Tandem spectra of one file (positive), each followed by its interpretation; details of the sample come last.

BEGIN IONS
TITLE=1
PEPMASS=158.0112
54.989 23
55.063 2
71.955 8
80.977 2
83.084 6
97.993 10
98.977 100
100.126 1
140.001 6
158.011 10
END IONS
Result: Reads as inorganic or metal-containing ion. Retention 1.1 min.

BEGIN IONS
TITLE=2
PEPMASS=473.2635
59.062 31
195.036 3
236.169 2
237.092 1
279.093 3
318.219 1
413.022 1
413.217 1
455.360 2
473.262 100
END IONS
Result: Ion formula probably C22H43NaO7P+. Another ion of the same compound would help confirm this. Retention 1.1 min.

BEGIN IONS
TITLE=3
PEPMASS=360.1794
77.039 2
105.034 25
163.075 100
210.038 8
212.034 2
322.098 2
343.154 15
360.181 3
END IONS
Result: Tentatively Di(propylene glycol) dibenzoate, CC(COCC(C)OC(=O)c1ccccc1)OC(=O)c1ccccc1 or a related isomer (C20H22O5, [M+NH4]+). Retention 1.0 min.
Annotated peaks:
  105.034 C7H5O+
  163.075 C10H11O2+ (loss of C10H15NO3)
  343.154 C20H23O5+ (loss of NH3)
  360.181 C20H26NO5+ precursor
Candidates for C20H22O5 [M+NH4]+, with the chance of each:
  Di(propylene glycol) dibenzoate, CC(COCC(C)OC(=O)c1ccccc1)OC(=O)c1ccccc1 0.40
  3-(3-benzoyloxypropoxy)propyl benzoate, O=C(OCCCOCCCOC(=O)c1ccccc1)c1ccccc1 0.08
  2-(2-benzoyloxypropoxy)propyl benzoate, CC(COC(=O)c1ccccc1)OCC(C)OC(=O)c1ccccc1 0.04
  2-(1-benzoyloxypropan-2-yloxy)propyl benzoate, CC(COC(=O)c1ccccc1)OC(C)COC(=O)c1ccccc1 0.03
  other 0.45

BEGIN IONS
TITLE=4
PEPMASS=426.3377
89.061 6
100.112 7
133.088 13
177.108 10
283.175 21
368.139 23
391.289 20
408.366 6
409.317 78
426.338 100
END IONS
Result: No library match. Formula: undetermined. By mass alone: 100.112 C6H14N+, 89.061 C4H9O2+. Retention 1.0 min.

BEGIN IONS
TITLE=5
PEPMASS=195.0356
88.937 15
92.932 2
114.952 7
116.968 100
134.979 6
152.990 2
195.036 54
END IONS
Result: Reads as inorganic or metal-containing ion. Retention 1.1 min.

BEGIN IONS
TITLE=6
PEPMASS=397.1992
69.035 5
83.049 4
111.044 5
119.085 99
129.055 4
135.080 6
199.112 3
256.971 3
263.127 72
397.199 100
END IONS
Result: Ion formula C24H29O5+; adduct and structure open. Retention 1.1 min.
Annotated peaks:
  83.049 C5H7O+
  111.044 C6H7O2+
  119.085 C9H11+
  129.055 C6H9O3+
  135.080 C9H11O+
  263.127 C15H19O4+ (loss of C9H10O)
  397.199 C24H29O5+ precursor
Candidates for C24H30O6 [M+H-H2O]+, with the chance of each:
  Dimethyldibenzylidene sorbitol, Cc1ccc(C2OC3COC(c4ccc(C)c(C)c4)OC3C(C(O)CO)O2)cc1C 0.21
  Cc1ccc(C)c(C2OC3COC(c4cc(C)ccc4C)OC3C(C(O)CO)O2)c1 0.04
  other 0.75

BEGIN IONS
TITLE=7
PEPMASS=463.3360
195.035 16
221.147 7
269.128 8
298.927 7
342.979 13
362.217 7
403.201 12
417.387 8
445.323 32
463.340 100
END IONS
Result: Ion formula probably C26H48NaO5+. Another ion of the same compound would help confirm this. Retention 1.1 min.

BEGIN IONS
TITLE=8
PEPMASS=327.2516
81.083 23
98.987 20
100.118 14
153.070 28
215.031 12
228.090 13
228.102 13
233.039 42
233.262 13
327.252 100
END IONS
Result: Ion formula probably C19H35O4+. The call may need more than this one scan. Retention 1.1 min.

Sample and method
Organism or sample type: Homo sapiens
This injection: material: fasted plasma; clinical group: bipolar disorder (type I); method: positive mode QTOF
Dataset: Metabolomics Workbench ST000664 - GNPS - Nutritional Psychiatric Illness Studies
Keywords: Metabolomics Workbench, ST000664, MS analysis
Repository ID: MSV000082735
